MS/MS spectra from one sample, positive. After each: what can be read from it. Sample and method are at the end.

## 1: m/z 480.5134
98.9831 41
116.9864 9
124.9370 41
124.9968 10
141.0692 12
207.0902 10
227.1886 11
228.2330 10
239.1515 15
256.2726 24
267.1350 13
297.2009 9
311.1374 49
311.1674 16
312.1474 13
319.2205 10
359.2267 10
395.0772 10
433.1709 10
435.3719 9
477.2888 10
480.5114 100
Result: Tentative composition C32H66NO+. A better scan would help confirm this. Elutes at 9.6 min.

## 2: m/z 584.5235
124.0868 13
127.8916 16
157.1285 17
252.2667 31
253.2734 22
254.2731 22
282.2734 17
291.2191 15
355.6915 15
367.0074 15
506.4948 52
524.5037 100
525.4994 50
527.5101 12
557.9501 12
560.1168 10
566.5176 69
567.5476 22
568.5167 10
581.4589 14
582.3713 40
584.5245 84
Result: Precursor loses C2H4O2 to 524.5037. Composition C35H70NO5+; not identified further. Elutes at 9.6 min.

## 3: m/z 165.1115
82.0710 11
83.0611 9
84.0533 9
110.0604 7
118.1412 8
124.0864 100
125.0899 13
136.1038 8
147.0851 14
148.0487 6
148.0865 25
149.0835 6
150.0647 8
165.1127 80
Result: Small ions: 124.0864 C6H10N3+, 83.0611 C4H7N2+. Elutes at 9.6 min.

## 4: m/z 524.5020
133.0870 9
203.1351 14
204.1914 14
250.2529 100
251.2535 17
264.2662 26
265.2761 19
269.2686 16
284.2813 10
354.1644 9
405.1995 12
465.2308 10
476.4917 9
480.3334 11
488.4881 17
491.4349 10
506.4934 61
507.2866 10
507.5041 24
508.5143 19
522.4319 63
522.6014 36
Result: Tentatively the lipid Cer 33:1;O2 (C33H65NO3, [M+H]+). Elutes at 9.7 min.

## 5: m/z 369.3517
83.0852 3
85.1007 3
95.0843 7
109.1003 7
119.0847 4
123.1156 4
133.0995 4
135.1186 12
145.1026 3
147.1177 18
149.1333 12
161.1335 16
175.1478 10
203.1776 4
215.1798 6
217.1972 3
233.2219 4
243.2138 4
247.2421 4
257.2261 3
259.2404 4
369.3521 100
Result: Composition C27H45+; not identified further. A better scan would help confirm this. Elutes at 9.7 min.

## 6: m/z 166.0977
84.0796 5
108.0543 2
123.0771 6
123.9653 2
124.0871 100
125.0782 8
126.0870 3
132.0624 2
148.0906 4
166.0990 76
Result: Precursor loses C2H2O to 124.0871. Tentative formulas, best first: C8H12N3O+ (47% of fragment height). Top candidate: [M+H]+ of C8H11N3O. Elutes at 9.7 min.

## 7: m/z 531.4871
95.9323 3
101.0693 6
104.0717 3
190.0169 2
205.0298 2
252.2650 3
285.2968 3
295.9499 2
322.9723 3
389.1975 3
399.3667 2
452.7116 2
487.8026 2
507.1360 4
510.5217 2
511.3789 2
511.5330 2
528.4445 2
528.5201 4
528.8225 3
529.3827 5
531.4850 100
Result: Tentative composition C32H64N2NaO2+. This ion alone may not settle the call. Elutes at 9.8 min.

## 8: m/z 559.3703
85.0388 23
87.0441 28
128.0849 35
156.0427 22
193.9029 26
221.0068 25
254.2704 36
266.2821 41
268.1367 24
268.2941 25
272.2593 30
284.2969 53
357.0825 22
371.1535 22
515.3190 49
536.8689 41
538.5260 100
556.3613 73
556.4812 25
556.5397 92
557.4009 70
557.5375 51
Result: Small ions: 87.0441 C4H7O2+, 85.0388 C3H5N2O+. Elutes at 9.8 min.

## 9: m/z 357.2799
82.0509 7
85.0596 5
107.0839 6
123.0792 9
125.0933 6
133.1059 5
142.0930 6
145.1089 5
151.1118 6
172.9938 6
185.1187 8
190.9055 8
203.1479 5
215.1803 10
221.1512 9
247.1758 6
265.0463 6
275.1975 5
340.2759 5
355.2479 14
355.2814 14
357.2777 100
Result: Tentative composition C24H37O2+. A better scan would help confirm this. Elutes at 9.9 min.

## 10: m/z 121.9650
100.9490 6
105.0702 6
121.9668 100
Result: Reads as inorganic or metal-containing ion. A better scan would help confirm this. Elutes at 9.9 min.

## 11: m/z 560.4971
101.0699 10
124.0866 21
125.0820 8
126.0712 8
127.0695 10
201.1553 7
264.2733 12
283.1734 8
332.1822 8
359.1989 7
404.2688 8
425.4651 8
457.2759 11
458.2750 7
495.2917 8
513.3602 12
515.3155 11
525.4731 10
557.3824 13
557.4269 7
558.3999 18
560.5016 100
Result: Tentative composition C34H67NNaO3+. This ion alone may not settle the call. Elutes at 9.9 min.

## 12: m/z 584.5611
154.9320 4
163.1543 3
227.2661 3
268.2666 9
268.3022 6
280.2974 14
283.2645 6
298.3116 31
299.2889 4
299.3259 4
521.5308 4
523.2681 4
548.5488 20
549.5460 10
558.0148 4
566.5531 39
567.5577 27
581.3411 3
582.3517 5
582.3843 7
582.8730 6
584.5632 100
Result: Tentative composition C36H74NO4+. Elutes at 9.9 min.

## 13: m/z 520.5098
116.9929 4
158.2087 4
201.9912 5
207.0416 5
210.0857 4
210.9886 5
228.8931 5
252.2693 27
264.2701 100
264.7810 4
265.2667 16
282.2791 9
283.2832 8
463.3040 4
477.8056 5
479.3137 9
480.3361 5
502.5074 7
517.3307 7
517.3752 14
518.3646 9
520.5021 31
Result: Composition C34H66NO2+; not identified further. Elutes at 9.9 min.

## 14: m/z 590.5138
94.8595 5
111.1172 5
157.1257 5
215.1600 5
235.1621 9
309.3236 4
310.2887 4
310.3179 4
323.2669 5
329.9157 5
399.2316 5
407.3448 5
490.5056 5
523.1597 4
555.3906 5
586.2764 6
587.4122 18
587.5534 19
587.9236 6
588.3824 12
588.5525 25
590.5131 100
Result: Tentative composition C35H69NNaO4+. This ion alone may not settle the call. Elutes at 10.0 min.

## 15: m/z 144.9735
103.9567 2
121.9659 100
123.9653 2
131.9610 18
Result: Reads as inorganic or metal-containing ion. Elutes at 10.0 min.

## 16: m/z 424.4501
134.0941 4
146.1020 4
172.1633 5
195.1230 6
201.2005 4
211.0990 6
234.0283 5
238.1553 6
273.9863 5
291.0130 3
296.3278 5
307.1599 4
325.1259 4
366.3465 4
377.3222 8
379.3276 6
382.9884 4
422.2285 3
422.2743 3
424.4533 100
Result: Tentative composition C28H58NO+. A better scan would help confirm this. Elutes at 10.0 min.

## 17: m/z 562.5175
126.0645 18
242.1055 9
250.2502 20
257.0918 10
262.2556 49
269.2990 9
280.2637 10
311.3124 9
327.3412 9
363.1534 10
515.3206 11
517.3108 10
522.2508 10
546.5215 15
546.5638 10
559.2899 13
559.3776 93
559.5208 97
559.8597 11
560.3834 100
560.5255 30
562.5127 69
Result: Tentative composition C36H68NO3+. A better scan would help confirm this. Some main peaks are unassigned, so the spectrum may be mixed. Elutes at 10.0 min.

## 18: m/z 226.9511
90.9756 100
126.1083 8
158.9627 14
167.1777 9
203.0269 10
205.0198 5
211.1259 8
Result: Probably not a sample metabolite as such: salt cluster ion, C3H3O6Na4+. Elutes at 10.0 min.

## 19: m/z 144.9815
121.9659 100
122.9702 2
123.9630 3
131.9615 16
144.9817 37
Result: Reads as inorganic or metal-containing ion. Elutes at 10.1 min.

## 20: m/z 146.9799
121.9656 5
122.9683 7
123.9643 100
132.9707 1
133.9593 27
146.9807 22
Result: Reads as inorganic or metal-containing ion. Elutes at 10.1 min.

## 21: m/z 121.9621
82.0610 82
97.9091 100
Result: Reads as inorganic or metal-containing ion. A better scan would help confirm this. Elutes at 10.1 min.

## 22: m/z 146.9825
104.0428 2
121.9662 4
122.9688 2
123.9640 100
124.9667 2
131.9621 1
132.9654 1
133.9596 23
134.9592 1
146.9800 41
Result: Reads as inorganic or metal-containing ion. Elutes at 10.2 min.

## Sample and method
Organism or sample type: Homo sapiens
Instrument: maXis impact HD
Sample: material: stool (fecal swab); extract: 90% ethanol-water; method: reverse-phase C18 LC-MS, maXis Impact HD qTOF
Title: American Gut Phase 1 - Metabolomics
Tags: human, stool, fecal, metabolome
Repository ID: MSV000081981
